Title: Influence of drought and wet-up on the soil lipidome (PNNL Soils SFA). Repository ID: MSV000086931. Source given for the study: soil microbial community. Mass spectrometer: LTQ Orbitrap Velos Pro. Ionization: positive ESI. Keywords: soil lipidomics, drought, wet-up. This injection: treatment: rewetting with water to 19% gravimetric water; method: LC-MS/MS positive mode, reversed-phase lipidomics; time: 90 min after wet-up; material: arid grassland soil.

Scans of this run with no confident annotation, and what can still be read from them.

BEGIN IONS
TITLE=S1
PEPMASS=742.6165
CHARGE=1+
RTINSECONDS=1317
252.118 35
472.411 259
473.414 26
486.427 324
487.476 32
490.440 292
491.441 34
504.398 999
505.406 107 C28H57O7+
723.715 29
724.676 76
END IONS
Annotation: Composition C43H84NO8+; not identified further. Class: Glycerolipids. This scan alone may not settle the call. Estimated probability 0.93.

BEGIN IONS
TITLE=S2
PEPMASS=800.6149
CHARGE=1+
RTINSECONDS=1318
184.001 999 C3H7NO6P+
339.335 41
603.663 32
621.624 42
782.673 31
END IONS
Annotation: Ion formula probably C45H87NO8P+. This scan alone may not settle the call. Estimated probability 0.66.

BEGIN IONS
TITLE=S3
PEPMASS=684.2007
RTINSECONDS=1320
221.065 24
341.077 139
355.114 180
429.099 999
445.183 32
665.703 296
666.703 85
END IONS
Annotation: Likely siloxane background ion. This scan alone may not settle the call. Estimated probability 0.93.

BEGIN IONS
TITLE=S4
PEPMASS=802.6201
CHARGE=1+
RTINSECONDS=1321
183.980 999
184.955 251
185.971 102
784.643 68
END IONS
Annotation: Ion formula probably C45H87NO8P+. The selected precursor is its M+2 isotope peak.

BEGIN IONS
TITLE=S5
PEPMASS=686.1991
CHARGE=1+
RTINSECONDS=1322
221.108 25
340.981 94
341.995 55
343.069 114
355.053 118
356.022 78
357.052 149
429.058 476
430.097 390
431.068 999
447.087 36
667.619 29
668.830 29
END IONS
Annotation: Likely siloxane background ion. This scan alone may not settle the call. Estimated probability 0.93.

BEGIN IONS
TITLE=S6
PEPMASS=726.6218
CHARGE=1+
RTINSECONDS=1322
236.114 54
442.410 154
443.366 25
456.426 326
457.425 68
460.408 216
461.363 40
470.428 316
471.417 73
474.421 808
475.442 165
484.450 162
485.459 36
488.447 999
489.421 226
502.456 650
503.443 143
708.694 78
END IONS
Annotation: Composition C43H84NO7+; not identified further. This scan alone may not settle the call.

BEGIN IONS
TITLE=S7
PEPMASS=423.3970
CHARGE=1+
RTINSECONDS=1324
95.085 91 C7H11+
97.101 36 C7H13+
107.085 38 C8H11+
109.101 118 C8H13+
121.101 63 C9H13+
123.116 94 C9H15+
133.101 30 C10H13+
135.116 87 C10H15+
137.132 52 C10H17+
147.116 42 C11H15+
149.132 110 C11H17+
151.148 31 C11H19+
161.132 45 C12H17+
163.148 97 C12H19+
175.148 55 C13H19+
177.163 91 C13H21+
189.163 71 C14H21+
191.179 66 C14H23+
203.179 96 C15H23+
205.194 61 C15H25+
215.179 26 C16H23+
217.194 101 C16H25+
219.210 37 C16H27+
231.210 78 C17H27+
243.210 24 C18H27+
245.226 75 C18H29+
257.226 49 C19H29+
259.241 39 C19H31+
271.241 40 C20H31+
285.257 41 C21H33+
297.257 34 C22H33+
299.272 67 C22H35+
339.303 31 C25H39+
353.319 29 C26H41+
367.334 28 C27H43+
423.397 999 C31H51+ precursor
END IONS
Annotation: Ion formula probably C31H51+. Estimated probability 0.81.

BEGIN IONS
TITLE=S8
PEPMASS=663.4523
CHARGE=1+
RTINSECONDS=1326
495.266 42 C30H40O4P+
496.269 54
551.329 456 C34H48O4P+
552.331 708
553.335 76
607.391 468 C38H56O4P+
608.394 999 C38H57O4P+•
609.397 123
663.453 149 C42H64O4P+ precursor
END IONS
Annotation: C42H64O4P+; most likely C42H63O4P as [M+H]+. No structure assigned. Estimated probability 0.73.
Chance of each structure for C42H63O4P [M+H]+: 45% Tris(2,4-di-tert-butylphenyl)phosphate, CC(C)(C)c1ccc(OP(=O)(Oc2ccc(C(C)(C)C)cc2C(C)(C)C)Oc2ccc(C(C)(C)C)cc2C(C)(C)C)c(C(C)(C)C)c1 | 55% not listed

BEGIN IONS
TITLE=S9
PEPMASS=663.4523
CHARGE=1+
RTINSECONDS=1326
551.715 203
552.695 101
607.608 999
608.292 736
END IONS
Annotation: Ion formula probably C42H64O4P+. This scan alone may not settle the call. Some main peaks are unassigned, so the spectrum may be mixed.

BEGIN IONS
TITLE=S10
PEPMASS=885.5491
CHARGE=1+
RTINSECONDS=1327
547.232 999 C33H31N4O4+
548.234 23
579.258 141 C34H35N4O5+
606.246 361 C35H34N4O6+•
607.254 895 C35H35N4O6+
608.257 21
857.555 103 C54H73N4O5+
885.550 94 C55H73N4O6+ precursor
END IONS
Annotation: Tentatively Pheophytin-b, C=Cc1c(C)c2cc3nc(c4c5[nH]c(cc6nc(cc1[nH]2)C(C=O)=C6CC)c(C)c5C(=O)C4C(=O)OC)C(CCC(=O)OCC=C(C)CCCC(C)CCCC(C)CCCC(C)C)C3C or a related isomer (C55H72N4O6, [M+H]+). Class: Tetrapyrroles and derivatives. Estimated probability 0.67.
Chance of each structure for C55H72N4O6 [M+H]+: 67% Pheophytin-b, C=Cc1c(C)c2cc3nc(c4c5[nH]c(cc6nc(cc1[nH]2)C(C=O)=C6CC)c(C)c5C(=O)C4C(=O)OC)C(CCC(=O)OCC=C(C)CCCC(C)CCCC(C)CCCC(C)C)C3C | 33% not listed

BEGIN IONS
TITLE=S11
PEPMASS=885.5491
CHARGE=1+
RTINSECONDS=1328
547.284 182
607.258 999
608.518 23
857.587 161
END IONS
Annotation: C55H73N4O6+; most likely C55H72N4O6 as [M+H]+. No structure assigned.

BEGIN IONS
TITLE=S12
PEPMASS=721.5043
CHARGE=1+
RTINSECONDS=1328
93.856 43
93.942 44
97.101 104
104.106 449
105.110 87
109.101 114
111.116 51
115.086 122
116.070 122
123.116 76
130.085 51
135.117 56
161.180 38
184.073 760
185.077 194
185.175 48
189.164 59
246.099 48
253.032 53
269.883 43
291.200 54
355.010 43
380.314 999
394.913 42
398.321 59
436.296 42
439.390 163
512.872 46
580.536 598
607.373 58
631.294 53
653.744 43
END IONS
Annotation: Fragments with one fitting formula: 135.117 C10H15+, 123.116 C9H15+, 116.070 C5H10NO2+, 115.086 C5H11N2O+, 111.116 C8H15+, 109.101 C8H13+, 104.106 C5H14NO+, 97.101 C7H13+. Formula: undetermined. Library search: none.

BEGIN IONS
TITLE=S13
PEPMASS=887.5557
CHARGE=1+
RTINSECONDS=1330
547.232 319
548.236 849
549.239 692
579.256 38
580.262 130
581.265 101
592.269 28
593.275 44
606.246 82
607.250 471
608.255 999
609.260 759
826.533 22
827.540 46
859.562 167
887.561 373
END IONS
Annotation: Ion formula probably C55H73N4O6+. The selected precursor is its M+2 isotope peak.

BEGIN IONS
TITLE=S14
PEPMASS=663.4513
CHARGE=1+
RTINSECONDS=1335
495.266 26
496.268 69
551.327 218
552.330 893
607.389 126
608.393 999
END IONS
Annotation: C42H64O4P+; most likely C42H63O4P as [M+H]+. No structure assigned.

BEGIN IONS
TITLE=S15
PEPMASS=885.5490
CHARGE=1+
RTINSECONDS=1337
547.232 999 C33H31N4O4+
579.258 154 C34H35N4O5+
606.246 359 C35H34N4O6+•
607.253 859 C35H35N4O6+
857.555 101 C54H73N4O5+
885.549 58 C55H73N4O6+ precursor
END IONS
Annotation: Tentatively Pheophytin-b, C=Cc1c(C)c2cc3nc(c4c5[nH]c(cc6nc(cc1[nH]2)C(C=O)=C6CC)c(C)c5C(=O)C4C(=O)OC)C(CCC(=O)OCC=C(C)CCCC(C)CCCC(C)CCCC(C)C)C3C or a related isomer (C55H72N4O6, [M+H]+). Class: Tetrapyrroles and derivatives. Estimated probability 0.67.
Chance of each structure for C55H72N4O6 [M+H]+: 67% Pheophytin-b, C=Cc1c(C)c2cc3nc(c4c5[nH]c(cc6nc(cc1[nH]2)C(C=O)=C6CC)c(C)c5C(=O)C4C(=O)OC)C(CCC(=O)OCC=C(C)CCCC(C)CCCC(C)CCCC(C)C)C3C | 33% not listed

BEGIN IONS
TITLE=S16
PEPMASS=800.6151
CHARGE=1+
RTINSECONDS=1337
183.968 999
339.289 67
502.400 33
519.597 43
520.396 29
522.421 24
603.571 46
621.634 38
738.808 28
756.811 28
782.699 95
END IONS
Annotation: Ion formula probably C45H87NO8P+. This scan alone may not settle the call. Some main peaks are unassigned, so the spectrum may be mixed.
